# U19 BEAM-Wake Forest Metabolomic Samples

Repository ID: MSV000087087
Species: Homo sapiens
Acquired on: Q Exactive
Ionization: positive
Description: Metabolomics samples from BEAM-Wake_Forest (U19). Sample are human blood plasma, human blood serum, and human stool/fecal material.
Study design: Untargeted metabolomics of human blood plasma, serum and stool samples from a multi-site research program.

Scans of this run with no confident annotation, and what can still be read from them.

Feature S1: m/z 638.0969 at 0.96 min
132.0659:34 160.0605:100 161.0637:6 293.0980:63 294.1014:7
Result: Small ions: 160.0605 C6H10NO4+, 132.0659 C5H10NO3+.

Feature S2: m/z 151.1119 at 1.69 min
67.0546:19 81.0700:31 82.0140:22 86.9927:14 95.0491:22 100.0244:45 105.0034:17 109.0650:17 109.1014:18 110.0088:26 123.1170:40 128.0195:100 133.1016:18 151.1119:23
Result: The ion is C10H15O+. Some main peaks are unassigned, so the spectrum may be mixed.

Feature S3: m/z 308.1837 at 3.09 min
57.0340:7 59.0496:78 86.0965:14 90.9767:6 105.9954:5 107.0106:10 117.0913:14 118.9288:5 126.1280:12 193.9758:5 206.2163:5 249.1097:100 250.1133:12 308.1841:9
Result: C15H27NNaO4+; most likely C15H27NO4 as [M+Na]+. No structure assigned. This ion alone may not settle the call. Estimated probability 0.73.
Peaks:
  57.0340 C3H5O+
  59.0496 C3H7O+
  86.0965 C5H12N+
  107.0106 C4H4NaO2+
  117.0913 C6H13O2+ loss of C9H14NNaO2
  126.1280 C8H16N+ loss of C7H11NaO4
  249.1097 C12H18NaO4+ loss of C3H9N
  308.1841 C15H27NNaO4+ precursor

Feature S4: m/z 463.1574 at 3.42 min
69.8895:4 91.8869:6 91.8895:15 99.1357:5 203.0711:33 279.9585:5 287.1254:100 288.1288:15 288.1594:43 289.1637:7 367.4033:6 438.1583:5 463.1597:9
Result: Ion formula probably C21H28NaO10+. Estimated probability 0.77.
Peaks:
  203.0711 C12H11O3+
  287.1254 C15H20NaO4+ loss of C6H8O6
  463.1597 C21H28NaO10+ precursor

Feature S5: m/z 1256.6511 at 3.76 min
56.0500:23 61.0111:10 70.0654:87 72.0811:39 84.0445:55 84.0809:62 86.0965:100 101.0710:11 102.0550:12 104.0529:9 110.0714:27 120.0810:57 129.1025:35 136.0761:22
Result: Small ions: 136.0761 C8H10NO+, 129.1025 C6H13N2O+, 120.0810 C8H10N+, 110.0714 C5H8N3+, 102.0550 C4H8NO2+, 101.0710 C4H9N2O+, 86.0965 C5H12N+, 84.0809 C5H10N+, 84.0445 C4H6NO+, 72.0811 C4H10N+, 70.0654 C4H8N+, 56.0500 C3H6N+.

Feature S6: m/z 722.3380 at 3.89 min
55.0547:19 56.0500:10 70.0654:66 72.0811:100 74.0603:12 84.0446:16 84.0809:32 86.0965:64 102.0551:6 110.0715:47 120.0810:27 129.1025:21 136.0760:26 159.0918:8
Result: Small ions: 159.0918 C10H11N2+, 136.0760 C8H10NO+, 129.1025 C6H13N2O+, 120.0810 C8H10N+, 110.0715 C5H8N3+, 102.0551 C4H8NO2+, 86.0965 C5H12N+, 84.0809 C5H10N+, 84.0446 C4H6NO+, 74.0603 C3H8NO+, 72.0811 C4H10N+, 70.0654 C4H8N+, 56.0500 C3H6N+, 55.0547 C4H7+.

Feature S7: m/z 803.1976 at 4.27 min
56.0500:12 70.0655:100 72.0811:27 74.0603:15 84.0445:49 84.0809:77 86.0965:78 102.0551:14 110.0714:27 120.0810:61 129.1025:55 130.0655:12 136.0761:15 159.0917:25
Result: Small ions: 159.0917 C10H11N2+, 136.0761 C8H10NO+, 130.0655 C9H8N+, 129.1025 C6H13N2O+, 120.0810 C8H10N+, 110.0714 C5H8N3+, 102.0551 C4H8NO2+, 86.0965 C5H12N+, 84.0809 C5H10N+, 84.0445 C4H6NO+, 74.0603 C3H8NO+, 72.0811 C4H10N+, 70.0655 C4H8N+, 56.0500 C3H6N+.

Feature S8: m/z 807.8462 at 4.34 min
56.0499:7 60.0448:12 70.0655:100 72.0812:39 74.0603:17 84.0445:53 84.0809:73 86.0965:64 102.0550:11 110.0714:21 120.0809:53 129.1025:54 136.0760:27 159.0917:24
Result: Small ions: 159.0917 C10H11N2+, 136.0760 C8H10NO+, 129.1025 C6H13N2O+, 120.0809 C8H10N+, 110.0714 C5H8N3+, 102.0550 C4H8NO2+, 86.0965 C5H12N+, 84.0809 C5H10N+, 84.0445 C4H6NO+, 74.0603 C3H8NO+, 72.0812 C4H10N+, 70.0655 C4H8N+, 60.0448 C2H6NO+, 56.0499 C3H6N+.

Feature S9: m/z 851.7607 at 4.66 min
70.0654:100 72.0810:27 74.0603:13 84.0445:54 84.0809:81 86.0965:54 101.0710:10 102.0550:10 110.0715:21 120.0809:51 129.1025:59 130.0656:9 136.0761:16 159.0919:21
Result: Small ions: 159.0919 C10H11N2+, 136.0761 C8H10NO+, 130.0656 C9H8N+, 129.1025 C6H13N2O+, 120.0809 C8H10N+, 110.0715 C5H8N3+, 102.0550 C4H8NO2+, 101.0710 C4H9N2O+, 86.0965 C5H12N+, 84.0809 C5H10N+, 84.0445 C4H6NO+, 74.0603 C3H8NO+, 72.0810 C4H10N+, 70.0654 C4H8N+.

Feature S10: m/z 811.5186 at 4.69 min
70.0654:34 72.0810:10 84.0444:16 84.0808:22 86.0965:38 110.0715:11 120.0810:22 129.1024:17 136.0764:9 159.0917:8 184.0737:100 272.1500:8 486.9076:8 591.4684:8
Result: Small ions: 159.0917 C10H11N2+, 136.0764 C8H10NO+, 129.1024 C6H13N2O+, 120.0810 C8H10N+, 110.0715 C5H8N3+, 86.0965 C5H12N+, 84.0808 C5H10N+, 84.0444 C4H6NO+, 72.0810 C4H10N+, 70.0654 C4H8N+.

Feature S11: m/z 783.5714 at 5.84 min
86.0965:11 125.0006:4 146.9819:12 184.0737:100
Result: Ion formula probably C42H82NNaO8P+. Likely class: Glycerophospholipids. The selected precursor is its M+1 isotope peak. Estimated probability 0.83.

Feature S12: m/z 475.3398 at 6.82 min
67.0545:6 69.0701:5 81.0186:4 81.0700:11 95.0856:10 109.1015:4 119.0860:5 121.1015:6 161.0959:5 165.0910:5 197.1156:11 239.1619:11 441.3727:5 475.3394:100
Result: Ion formula probably C27H48NaO5+. Estimated probability 0.52.
Peaks:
  67.0545 C5H7+
  69.0701 C5H9+
  81.0186 CH5O4+
  81.0700 C6H9+
  95.0856 C7H11+
  109.1015 C8H13+
  119.0860 C9H11+
  121.1015 C9H13+
  161.0959 C11H13O+
  165.0910 C10H13O2+
  197.1156 C9H18NaO3+
  239.1619 C12H24NaO3+
  475.3394 C27H48NaO5+ precursor

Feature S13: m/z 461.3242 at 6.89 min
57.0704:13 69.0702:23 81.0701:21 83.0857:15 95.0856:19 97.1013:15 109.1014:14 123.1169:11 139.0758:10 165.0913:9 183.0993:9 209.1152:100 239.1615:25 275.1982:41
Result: Formula candidates: C26H46NaO5+ (96% of fragment height). Small ions: 165.0913 C10H13O2+, 139.0758 C8H11O2+, 123.1169 C9H15+, 109.1014 C8H13+, 97.1013 C7H13+, 95.0856 C7H11+, 83.0857 C6H11+, 81.0701 C6H9+, 69.0702 C5H9+, 57.0704 C4H9+.

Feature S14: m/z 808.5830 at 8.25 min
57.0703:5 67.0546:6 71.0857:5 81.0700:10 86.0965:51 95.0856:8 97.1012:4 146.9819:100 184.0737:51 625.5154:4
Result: Ion formula probably C44H84NNaO8P+. Estimated probability 0.52.
Peaks:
  57.0703 C4H9+
  67.0546 C5H7+
  71.0857 C5H11+
  81.0700 C6H9+
  86.0965 C5H12N+
  95.0856 C7H11+
  97.1012 C7H13+
  146.9819 C2H5NaO4P+

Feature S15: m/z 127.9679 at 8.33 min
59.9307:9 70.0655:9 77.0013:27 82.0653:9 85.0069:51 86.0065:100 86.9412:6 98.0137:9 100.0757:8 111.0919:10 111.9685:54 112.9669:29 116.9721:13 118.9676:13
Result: Not annotated.
